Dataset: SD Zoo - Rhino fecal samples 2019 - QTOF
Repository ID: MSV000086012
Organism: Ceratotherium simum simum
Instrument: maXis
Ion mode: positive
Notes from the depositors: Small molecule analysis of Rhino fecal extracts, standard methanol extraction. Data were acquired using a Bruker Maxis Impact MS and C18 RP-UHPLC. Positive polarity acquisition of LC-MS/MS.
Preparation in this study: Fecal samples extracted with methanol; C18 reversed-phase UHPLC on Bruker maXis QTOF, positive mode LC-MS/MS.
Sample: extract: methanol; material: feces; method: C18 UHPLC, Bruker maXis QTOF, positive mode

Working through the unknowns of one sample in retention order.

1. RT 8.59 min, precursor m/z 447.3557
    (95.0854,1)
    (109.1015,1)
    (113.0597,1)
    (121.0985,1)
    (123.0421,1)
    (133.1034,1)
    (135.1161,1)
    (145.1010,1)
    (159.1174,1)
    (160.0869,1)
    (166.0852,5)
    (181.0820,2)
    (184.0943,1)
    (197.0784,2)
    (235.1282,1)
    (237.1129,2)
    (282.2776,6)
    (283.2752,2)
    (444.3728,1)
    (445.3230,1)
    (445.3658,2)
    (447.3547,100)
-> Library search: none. No confident formula. Small ions: 160.0869 C9H10N3+, 159.1174 C12H15+, 145.1010 C11H13+, 109.1015 C8H13+, 95.0854 C7H11+.

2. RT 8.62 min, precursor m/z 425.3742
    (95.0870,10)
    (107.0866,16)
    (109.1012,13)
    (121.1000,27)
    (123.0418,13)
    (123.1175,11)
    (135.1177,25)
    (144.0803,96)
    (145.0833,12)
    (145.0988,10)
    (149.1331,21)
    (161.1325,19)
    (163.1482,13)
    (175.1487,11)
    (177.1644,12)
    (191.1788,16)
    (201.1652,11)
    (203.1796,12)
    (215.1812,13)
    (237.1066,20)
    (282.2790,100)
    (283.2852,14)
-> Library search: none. Ranked ion formulas (unconfirmed): C25H49N2O3+, score 0.62. If right, neutral C25H48N2O3, [M+H]+. If C25H49N2O3+: assigned ions: 282.2790 C18H36NO+, 203.1796 C15H23+, 191.1788 C14H23+, 177.1644 C13H21+, 175.1487 C13H19+, 163.1482 C12H19+, 161.1325 C12H17+, 149.1331 C11H17+, 144.0803 C10H10N+, 135.1177 C10H15+, 123.1175 C9H15+, 109.1012 C8H13+, 107.0866 C8H11+.

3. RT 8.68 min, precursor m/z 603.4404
    (107.0859,18) [C8H11+]
    (133.1014,25) [C10H13+]
    (135.1189,16)
    (145.1010,24) [C11H13+]
    (151.0759,29) [C9H11O2+]
    (165.0908,45) [C10H13O2+]
    (171.1162,16) [C13H15+]
    (173.1315,20)
    (181.1216,19) [C11H17O2+]
    (189.1288,13)
    (199.1481,17) [C15H19+]
    (203.1447,25)
    (207.1367,50)
    (221.1523,100)
    (239.1799,14) [C18H23+]
    (287.1976,14)
    (585.4298,56) [C40H57O3+]
    (586.4379,21) [C40H58O3+•]
    (600.2020,19)
    (601.1996,17)
    (601.4261,21)
    (603.4409,100) [C40H59O4+ (precursor)]
-> Best ion formula, uncertain: C40H59O4+. (p = 0.89)

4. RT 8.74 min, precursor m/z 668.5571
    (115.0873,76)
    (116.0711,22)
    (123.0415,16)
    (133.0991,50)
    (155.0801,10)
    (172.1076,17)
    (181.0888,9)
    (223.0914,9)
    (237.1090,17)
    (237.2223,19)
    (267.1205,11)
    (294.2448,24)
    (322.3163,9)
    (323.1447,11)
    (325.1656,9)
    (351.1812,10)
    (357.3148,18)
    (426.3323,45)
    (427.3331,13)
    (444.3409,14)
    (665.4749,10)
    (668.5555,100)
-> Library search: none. No confident formula. Small ions: 172.1076 C7H14N3O2+, 116.0711 C5H10NO2+, 115.0873 C5H11N2O+.

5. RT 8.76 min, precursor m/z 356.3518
    (72.0422,4)
    (95.0873,7)
    (103.0545,6)
    (105.0697,100) [C8H9+]
    (107.0848,5) [C8H11+]
    (122.0961,21) [C8H12N+]
    (181.0848,5)
    (209.0793,5)
    (223.0937,3)
    (256.2658,3)
    (338.3396,12)
    (339.3277,13) [C22H43O2+]
    (340.3381,3)
-> Best ion formula, uncertain: C22H46NO2+. This ion alone may not settle the call. (p = 0.50)

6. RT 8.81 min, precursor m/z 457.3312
    (95.0847,13) [C7H11+]
    (107.0867,11)
    (109.1019,15) [C8H13+]
    (119.0840,11)
    (121.1018,11) [C9H13+]
    (123.0421,26)
    (123.1176,11) [C9H15+]
    (133.1010,55) [C10H13+]
    (135.1170,22) [C10H15+]
    (137.0588,15)
    (137.0975,9)
    (161.0962,42) [C11H13O+]
    (162.1018,10)
    (179.1064,100) [C11H15O2+]
    (180.1092,15)
    (195.1002,11)
    (197.0783,10)
    (237.1095,13)
    (267.1181,9)
    (269.1366,10)
    (279.2345,18)
    (295.1543,9)
-> Best ion formula, uncertain: C29H45O4+. (p = 0.82).
Structure candidates for C29H44O4 [M+H]+, most likely first: CC12CCC(C(=O)O)CC1C1=CC(=O)C3C4(C)CCC(O)C(C)(C)C4CCC3(C)C1(C)CC2: 0.18; CC(C)=CCCC1=C2C(CC3(C)C2CC(O)C2C4(C)CCC(O)C(C)C4CCC23C)OC1=O: 0.06; CC1(C(=O)O)CCC2(C)CCC3C(=CC(=O)C4C3(C)CCC3C(C)(C)C(O)CCC34C)C2C1: 0.03; not listed: 0.73

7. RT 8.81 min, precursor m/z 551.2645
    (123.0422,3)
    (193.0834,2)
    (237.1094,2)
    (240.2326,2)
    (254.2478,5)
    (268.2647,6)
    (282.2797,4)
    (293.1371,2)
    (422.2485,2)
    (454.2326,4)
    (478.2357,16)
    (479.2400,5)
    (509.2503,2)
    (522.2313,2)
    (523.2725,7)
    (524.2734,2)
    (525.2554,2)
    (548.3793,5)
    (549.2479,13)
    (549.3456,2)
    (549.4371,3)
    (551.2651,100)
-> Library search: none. No confident formula.

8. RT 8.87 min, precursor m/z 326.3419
    (71.0862,1)
    (85.1033,1)
    (88.0757,3) [C4H10NO+]
    (97.1007,2)
    (102.0910,3) [C5H12NO+]
    (123.0415,1)
    (256.2628,58) [C16H34NO+]
    (257.2677,11)
    (270.2774,4)
    (285.2780,2)
    (326.3414,100) [C21H44NO+ (precursor)]
-> Likely formula C21H43NO ([M+H]+, ion C21H44NO+). (p = 0.96).
Structure candidates for C21H43NO [M+H]+, most likely first: amylamine-C16:0, CCCCCCCCCCCCCCCC(=O)NCCCCC: 0.16; N-(3-methylbutyl)hexadecanamide, CCCCCCCCCCCCCCCC(=O)NCCC(C)C: 0.10; CCCCCCCCCCCCCCCC(=O)NCC(C)CC (in silico): 0.06; not listed: 0.68

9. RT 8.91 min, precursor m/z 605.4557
    (119.0858,45) [C9H11+]
    (121.1010,47) [C9H13+]
    (133.1017,46) [C10H13+]
    (135.1166,40) [C10H15+]
    (145.1009,38) [C11H13+]
    (147.1166,33) [C11H15+]
    (151.0754,60) [C9H11O2+]
    (157.1012,29) [C12H13+]
    (159.1167,49) [C12H15+]
    (161.1318,29) [C12H17+]
    (163.1119,31) [C11H15O+]
    (165.0916,40) [C10H13O2+]
    (173.1327,43) [C13H17+]
    (175.1480,62) [C13H19+]
    (207.1373,50) [C13H19O2+]
    (221.1537,79) [C14H21O2+]
    (547.2697,92)
    (548.2736,30)
    (569.4355,30) [C40H57O2+]
    (587.4456,100) [C40H59O3+]
    (588.4474,38)
    (605.4561,60) [C40H61O4+ (precursor)]
-> Best ion formula, uncertain: C40H61O4+. (p = 0.89)

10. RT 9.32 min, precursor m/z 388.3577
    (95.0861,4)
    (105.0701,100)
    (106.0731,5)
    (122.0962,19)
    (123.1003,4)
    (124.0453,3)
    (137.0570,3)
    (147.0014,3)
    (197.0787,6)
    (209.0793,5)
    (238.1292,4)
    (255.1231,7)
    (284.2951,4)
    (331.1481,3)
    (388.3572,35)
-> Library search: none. Ranked ion formulas (unconfirmed): C26H46NO+, score 0.77. If right, neutral C26H45NO, [M+H]+. If C26H46NO+: fragments: 284.2951 C18H38NO+, 122.0962 C8H12N+, 105.0701 C8H9+.

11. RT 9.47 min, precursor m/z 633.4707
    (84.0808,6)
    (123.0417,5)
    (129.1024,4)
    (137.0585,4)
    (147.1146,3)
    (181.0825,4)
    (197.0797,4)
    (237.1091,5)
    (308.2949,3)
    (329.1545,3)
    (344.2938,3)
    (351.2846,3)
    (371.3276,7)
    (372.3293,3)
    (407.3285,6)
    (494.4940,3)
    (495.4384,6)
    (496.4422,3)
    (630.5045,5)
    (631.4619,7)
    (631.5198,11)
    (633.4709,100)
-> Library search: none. No confident formula. Small ions: 129.1024 C6H13N2O+, 84.0808 C5H10N+.

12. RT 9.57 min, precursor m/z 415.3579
    (107.0848,3)
    (123.0406,8)
    (123.0809,5) [C8H11O+]
    (135.0787,4)
    (137.0565,4)
    (149.0238,3)
    (149.0963,3)
    (151.0758,100) [C9H11O2+]
    (152.0792,15)
    (153.0884,3)
    (159.0781,5)
    (159.1165,7) [C12H15+]
    (161.1331,3)
    (163.0758,4)
    (165.0918,3)
    (177.0901,21)
    (177.1275,4)
    (178.0951,4)
    (191.1071,19) [C12H15O2+]
    (205.1217,13) [C13H17O2+]
    (209.0767,5)
    (267.1210,4)
-> Best ion formula, uncertain: C28H47O2+. (p = 0.87).
Structure candidates for C28H46O2 [M+H]+, most likely first: CC(C)=CCCC(C)CCCC(C)CCCC1(C)CCc2cc(O)c(C)c(C)c2O1: 0.28; CC(C)=CCCC(C)CCCC(C)CCCC1(C)CCc2c(C)c(O)cc(C)c2O1: 0.13; not listed: 0.59

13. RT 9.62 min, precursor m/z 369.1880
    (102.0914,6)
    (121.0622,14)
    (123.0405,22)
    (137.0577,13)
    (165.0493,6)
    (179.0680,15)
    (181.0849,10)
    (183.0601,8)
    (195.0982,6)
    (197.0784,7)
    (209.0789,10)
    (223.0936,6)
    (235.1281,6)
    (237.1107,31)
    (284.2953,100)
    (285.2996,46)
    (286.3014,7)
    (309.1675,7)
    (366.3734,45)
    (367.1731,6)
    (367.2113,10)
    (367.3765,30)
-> Best ion formula, uncertain: C17H30NaO7+. This ion alone may not settle the call. Some main peaks are unassigned, so the spectrum may be mixed.

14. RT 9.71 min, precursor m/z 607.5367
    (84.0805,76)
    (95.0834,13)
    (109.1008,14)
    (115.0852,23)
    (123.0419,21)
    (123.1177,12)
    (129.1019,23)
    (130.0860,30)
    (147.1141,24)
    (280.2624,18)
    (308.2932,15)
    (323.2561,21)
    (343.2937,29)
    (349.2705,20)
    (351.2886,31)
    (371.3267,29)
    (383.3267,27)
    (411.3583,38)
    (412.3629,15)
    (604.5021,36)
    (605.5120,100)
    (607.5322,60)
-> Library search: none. No confident formula. Small ions: 123.1177 C9H15+, 109.1008 C8H13+, 84.0805 C5H10N+.

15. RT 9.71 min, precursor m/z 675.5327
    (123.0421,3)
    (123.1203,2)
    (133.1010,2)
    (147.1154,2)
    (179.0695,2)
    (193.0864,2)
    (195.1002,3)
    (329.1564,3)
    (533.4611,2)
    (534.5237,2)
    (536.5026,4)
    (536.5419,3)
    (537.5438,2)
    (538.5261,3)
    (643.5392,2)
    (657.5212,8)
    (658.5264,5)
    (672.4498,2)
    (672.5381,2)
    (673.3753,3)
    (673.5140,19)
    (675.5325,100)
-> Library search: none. No confident formula. Neutral losses: H2O to 657.5212. Small ions: 133.1010 C10H13+.

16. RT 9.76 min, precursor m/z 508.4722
    (94.0656,4)
    (119.0860,4)
    (121.1008,5) [C9H13+]
    (122.0959,3)
    (123.0402,6)
    (133.1009,3)
    (142.9386,3)
    (181.0833,3)
    (193.0833,3)
    (195.1002,4)
    (209.0804,3)
    (234.2228,3)
    (237.1099,3)
    (250.2509,9)
    (262.2526,100) [C18H32N+]
    (263.2561,20)
    (264.2604,3)
    (280.2632,20) [C18H34NO+]
    (281.2650,4)
    (282.2760,3)
    (490.4569,3)
    (506.4539,3)
-> A weak lead: Cer 32:2;O2, C32H61NO3, [M+H]+. (p = 0.58)

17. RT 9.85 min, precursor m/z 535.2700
    (123.0398,1)
    (133.1018,2) [C10H13+]
    (147.1168,1) [C11H15+]
    (173.1321,1) [C13H17+]
    (177.1649,1) [C13H21+]
    (193.0834,1) [C9H14NaO3+]
    (195.0975,1)
    (197.0779,1) [C8H14NaO4+]
    (199.1477,2) [C15H19+]
    (237.1106,2)
    (251.1288,1) [C14H19O4+]
    (262.2527,2)
    (282.2808,2)
    (463.2871,3)
    (476.2571,3) [C25H41NaO5S+•]
    (477.2616,1)
    (507.2804,3)
    (509.2851,2)
    (533.2910,1)
    (533.3822,1)
    (533.4453,2)
    (535.2699,100) [C27H44NaO7S+ (precursor)]
-> Best ion formula, uncertain: C27H44NaO7S+. (p = 0.54)

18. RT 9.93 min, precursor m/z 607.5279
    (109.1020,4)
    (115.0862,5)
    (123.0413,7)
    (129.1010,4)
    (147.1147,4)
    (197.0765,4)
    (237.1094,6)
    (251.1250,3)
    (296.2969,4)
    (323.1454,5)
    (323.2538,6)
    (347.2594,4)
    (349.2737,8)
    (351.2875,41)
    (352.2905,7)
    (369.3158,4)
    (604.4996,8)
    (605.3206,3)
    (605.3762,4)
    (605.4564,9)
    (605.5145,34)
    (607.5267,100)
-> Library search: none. No confident formula. Small ions: 115.0862 C5H11N2O+, 109.1020 C8H13+.

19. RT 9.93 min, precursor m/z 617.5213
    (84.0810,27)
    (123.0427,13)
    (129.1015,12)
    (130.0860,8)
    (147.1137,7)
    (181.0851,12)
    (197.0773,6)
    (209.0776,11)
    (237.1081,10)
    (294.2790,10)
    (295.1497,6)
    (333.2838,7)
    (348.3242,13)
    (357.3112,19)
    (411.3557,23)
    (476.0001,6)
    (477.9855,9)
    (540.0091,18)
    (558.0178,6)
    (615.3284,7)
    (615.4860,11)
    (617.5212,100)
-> Best ion formula, uncertain: C36H70N2NaO4+. This ion alone may not settle the call.

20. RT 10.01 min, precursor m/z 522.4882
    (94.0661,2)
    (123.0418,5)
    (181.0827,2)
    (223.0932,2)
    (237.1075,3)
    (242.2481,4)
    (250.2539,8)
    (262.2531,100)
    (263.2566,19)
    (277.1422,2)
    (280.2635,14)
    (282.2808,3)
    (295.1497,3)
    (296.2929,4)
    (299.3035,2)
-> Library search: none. Ranked ion formulas (unconfirmed): C33H64NO3+, score 0.92. If right, neutral C33H63NO3, [M+H]+. If C33H64NO3+: assigned ions: 280.2635 C18H34NO+, 262.2531 C18H32N+, 250.2539 C17H32N+, 242.2481 C15H32NO+.

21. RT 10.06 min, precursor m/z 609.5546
    (84.0813,30) [C5H10N+]
    (123.0427,4)
    (129.1016,14) [C6H13N2O+]
    (130.0855,10) [C6H12NO2+]
    (147.1131,9) [C6H15N2O2+]
    (237.1107,4)
    (251.1267,3)
    (295.1540,3)
    (308.2941,11) [C20H38NO+]
    (311.1456,3)
    (322.3111,9) [C21H40NO+]
    (323.1460,3)
    (323.2553,26)
    (324.2584,5)
    (351.2886,19) [C22H39O3+]
    (352.2892,6)
    (371.3272,29) [C21H43N2O3+]
    (372.3307,7)
    (385.3429,30) [C22H45N2O3+]
    (386.3486,7)
    (606.5143,8)
    (607.5271,100)
-> Likely formula C37H72N2O4 ([M+H]+, ion C37H73N2O4+). A better scan would help confirm this. (p = 0.84).
Structure candidates for C37H72N2O4 [M+H]+, most likely first: CCCCCCCCCCCCCCCC(=O)NCCCCC(NC(=O)CCCCCCCCCCCCCC)C(=O)O (in silico): 0.06; 2,5-bis(hexadecanoylamino)pentanoic acid, CCCCCCCCCCCCCCCC(=O)NCCCC(NC(=O)CCCCCCCCCCCCCCC)C(=O)O: 0.06; CCCCCCCCCCCCCCCC(=O)NC(CCCCNC(=O)CCCCCCCCCCCCCC)C(=O)O (in silico): 0.04; not listed: 0.84

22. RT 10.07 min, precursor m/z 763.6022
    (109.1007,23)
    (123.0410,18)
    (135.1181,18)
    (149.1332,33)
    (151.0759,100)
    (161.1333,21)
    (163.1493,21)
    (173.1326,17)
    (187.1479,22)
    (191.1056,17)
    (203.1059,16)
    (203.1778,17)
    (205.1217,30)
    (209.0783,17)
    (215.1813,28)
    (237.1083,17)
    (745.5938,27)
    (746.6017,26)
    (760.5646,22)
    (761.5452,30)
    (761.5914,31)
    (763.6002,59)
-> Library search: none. No confident formula. Neutral losses: H2O to 745.5938. Small ions: 173.1326 C13H17+, 161.1333 C12H17+, 149.1332 C11H17+, 109.1007 C8H13+.
